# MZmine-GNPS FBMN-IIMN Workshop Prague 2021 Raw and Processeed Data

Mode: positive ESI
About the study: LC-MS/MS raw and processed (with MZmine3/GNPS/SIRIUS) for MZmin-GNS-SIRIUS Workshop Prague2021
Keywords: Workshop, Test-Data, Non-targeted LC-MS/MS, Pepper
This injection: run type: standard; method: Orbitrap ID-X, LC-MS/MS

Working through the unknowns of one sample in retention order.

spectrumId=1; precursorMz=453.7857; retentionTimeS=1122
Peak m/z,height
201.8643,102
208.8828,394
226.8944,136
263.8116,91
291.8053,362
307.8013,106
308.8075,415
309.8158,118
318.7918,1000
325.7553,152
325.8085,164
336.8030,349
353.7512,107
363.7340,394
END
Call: Reads as inorganic or metal-containing ion. Estimated probability 0.80.

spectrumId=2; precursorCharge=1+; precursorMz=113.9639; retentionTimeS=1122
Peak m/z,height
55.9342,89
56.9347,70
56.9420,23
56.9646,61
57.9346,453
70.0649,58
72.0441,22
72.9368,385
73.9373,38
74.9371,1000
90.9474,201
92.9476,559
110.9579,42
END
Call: Reads as inorganic or metal-containing ion. Estimated probability 0.80.

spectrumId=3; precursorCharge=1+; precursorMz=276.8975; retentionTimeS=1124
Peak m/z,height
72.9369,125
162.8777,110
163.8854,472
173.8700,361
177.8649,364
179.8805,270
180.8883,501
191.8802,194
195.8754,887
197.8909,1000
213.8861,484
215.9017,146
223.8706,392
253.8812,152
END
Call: Reads as inorganic or metal-containing ion. Estimated probability 0.80.
